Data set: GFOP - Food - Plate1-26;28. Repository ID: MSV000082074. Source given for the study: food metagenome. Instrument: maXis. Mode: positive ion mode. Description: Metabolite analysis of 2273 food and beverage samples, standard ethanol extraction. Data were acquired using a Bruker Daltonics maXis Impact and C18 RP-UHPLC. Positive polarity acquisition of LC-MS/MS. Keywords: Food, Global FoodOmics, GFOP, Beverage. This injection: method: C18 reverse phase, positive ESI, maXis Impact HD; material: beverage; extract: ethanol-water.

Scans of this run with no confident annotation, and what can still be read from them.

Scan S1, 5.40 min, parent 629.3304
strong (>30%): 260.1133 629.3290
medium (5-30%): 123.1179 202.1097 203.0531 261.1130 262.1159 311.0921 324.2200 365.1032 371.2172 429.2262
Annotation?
Ion formula probably C30H49N2O12+. Estimated probability 0.70.
Annotated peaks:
- 629.3290 C30H49N2O12+ (precursor)
- 371.2172 C18H31N2O6+
- 311.0921 C18H15O5+
- 261.1130 C15H17O4+
- 260.1133 C11H18NO6+
- 202.1097 C12H14N2O+•
- 123.1179 C9H15+

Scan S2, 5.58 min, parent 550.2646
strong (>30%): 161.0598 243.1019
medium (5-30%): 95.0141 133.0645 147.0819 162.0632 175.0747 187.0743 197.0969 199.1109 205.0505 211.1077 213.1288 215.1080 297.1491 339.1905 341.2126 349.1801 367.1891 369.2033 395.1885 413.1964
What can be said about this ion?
Ion formula probably C28H40NO10+. This ion alone may not settle the call. Estimated probability 0.85.
Annotated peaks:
- 413.1964 C24H29O6+
- 341.2126 C22H29O3+
- 297.1491 C19H21O3+
- 243.1019 C15H15O3+
- 205.0505 C11H9O4+
- 197.0969 C14H13O+
- 175.0747 C11H11O2+
- 161.0598 C10H9O2+
- 133.0645 C9H9O+

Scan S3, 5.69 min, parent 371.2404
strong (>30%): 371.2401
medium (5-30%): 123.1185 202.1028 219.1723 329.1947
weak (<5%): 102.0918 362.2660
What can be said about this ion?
Ion formula probably C18H36NaO6+.

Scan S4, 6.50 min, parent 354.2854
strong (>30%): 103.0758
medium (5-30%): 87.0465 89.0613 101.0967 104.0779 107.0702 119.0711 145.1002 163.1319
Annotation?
Ion formula probably C17H40NO6+. Class: Organooxygen compounds. Estimated probability 0.68.
Annotated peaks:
- 119.0711 C5H11O3+
- 107.0702 C4H11O3+
- 103.0758 C5H11O2+
- 101.0967 C6H13O+
Chance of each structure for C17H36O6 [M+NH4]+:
- CCCCOCCOCCOCOCCOCCOCCCC 0.50
- other 0.50

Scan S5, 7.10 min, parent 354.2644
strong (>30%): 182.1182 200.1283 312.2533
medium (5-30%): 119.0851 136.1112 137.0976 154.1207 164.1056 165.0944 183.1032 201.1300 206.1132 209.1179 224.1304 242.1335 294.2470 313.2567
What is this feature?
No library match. Ranked ion formulas (unconfirmed): C20H36NO4+ (43% of fragment height). Assuming C20H36NO4+: fragments: 312.2533 C18H34NO3+, 209.1179 C12H17O3+, 200.1283 C10H18NO3+, 182.1182 C10H16NO2+, 119.0851 C9H11+. Neutral losses: C2H2O to 312.2533.

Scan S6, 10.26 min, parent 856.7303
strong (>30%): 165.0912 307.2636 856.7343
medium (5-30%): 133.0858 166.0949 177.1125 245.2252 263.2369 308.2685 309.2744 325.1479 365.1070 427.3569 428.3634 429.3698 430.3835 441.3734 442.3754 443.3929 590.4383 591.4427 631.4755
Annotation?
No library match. No confident formula. Low-mass fragments fit 133.0858 C6H13O3+.

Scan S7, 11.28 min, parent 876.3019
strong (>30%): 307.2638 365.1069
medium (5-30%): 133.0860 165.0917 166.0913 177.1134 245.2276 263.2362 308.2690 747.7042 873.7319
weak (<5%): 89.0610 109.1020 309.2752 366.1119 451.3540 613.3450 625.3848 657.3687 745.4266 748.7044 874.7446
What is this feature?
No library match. No confident formula. Low-mass fragments fit 165.0917 C10H13O2+, 133.0860 C6H13O3+.

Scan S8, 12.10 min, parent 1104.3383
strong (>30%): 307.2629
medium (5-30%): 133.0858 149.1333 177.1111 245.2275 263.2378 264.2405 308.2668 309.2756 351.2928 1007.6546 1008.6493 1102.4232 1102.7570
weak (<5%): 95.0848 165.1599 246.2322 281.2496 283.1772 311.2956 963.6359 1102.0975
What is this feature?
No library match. No confident formula. Low-mass fragments fit 149.1333 C11H17+, 133.0858 C6H13O3+.

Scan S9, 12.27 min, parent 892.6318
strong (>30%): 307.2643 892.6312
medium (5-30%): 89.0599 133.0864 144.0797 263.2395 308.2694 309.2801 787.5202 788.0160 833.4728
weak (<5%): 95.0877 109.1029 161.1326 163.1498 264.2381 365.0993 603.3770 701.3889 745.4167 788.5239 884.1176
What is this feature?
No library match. No confident formula. Low-mass fragments fit 133.0864 C6H13O3+, 89.0599 C4H9O2+.
